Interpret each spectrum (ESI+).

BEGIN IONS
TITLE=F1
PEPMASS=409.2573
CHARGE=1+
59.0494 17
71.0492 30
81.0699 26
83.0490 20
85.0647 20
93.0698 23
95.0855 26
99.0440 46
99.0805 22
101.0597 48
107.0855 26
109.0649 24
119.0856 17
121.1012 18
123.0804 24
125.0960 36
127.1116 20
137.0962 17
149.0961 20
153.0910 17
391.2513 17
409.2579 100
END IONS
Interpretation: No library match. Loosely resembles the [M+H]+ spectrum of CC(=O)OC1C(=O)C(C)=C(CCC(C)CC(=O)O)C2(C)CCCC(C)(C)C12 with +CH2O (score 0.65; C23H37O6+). Ranked ion formulas (unconfirmed): C23H37O6+ (96% of fragment height). By mass alone: 153.0910 C9H13O2+, 149.0961 C10H13O+, 137.0962 C9H13O+, 127.1116 C8H15O+, 125.0960 C8H13O+, 123.0804 C8H11O+, 121.1012 C9H13+, 119.0856 C9H11+, 109.0649 C7H9O+, 107.0855 C8H11+, 101.0597 C5H9O2+, 99.0805 C6H11O+, 99.0440 C5H7O2+, 95.0855 C7H11+, 93.0698 C7H9+, 85.0647 C5H9O+, 83.0490 C5H7O+, 81.0699 C6H9+, 71.0492 C4H7O+, 59.0494 C3H7O+. Retention 5.1 min.

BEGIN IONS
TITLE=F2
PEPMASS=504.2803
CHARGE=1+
81.0698 6 C6H9+
83.0855 8 C6H11+
93.0699 6 C7H9+
95.0856 5 C7H11+
97.1012 16 C7H13+
107.0855 9 C8H11+
109.1012 7 C8H13+
125.0961 35 C8H13O+
133.1012 14 C10H13+
135.0804 6 C9H11O+
151.1114 7 C10H15O+
161.0961 10 C11H13O+
179.1066 8 C11H15O2+
189.0912 6 C12H13O2+
189.1117 30 C9H17O4+
225.1116 9 C12H17O4+
227.1276 100 C12H19O4+
228.1311 7
245.1381 33 C12H21O5+
299.1486 23 C15H23O6+
469.2427 63 C24H37O9+ (H2O + NH3 lost)
470.2462 10
END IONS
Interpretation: Ion formula probably C24H42NO10+. Retention 5.1 min.

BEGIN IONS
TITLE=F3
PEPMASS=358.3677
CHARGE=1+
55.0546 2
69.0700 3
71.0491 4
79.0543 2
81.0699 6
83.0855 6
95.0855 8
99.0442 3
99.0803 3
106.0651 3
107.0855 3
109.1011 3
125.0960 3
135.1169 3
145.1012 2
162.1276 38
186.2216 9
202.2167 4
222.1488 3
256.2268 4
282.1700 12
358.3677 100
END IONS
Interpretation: Ion formula probably C22H48NO2+. This scan alone may not settle the call. Retention 5.1 min.

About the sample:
Source given for the study: built environment
Mass spectrometer: Q Exactive
This injection: extract: 50% ethanol; surface location: floor_lab; method: C18 positive ESI Q Exactive Plus; material: cloth surface swab; setting: research building
Dataset: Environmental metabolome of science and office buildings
Keywords: built environment
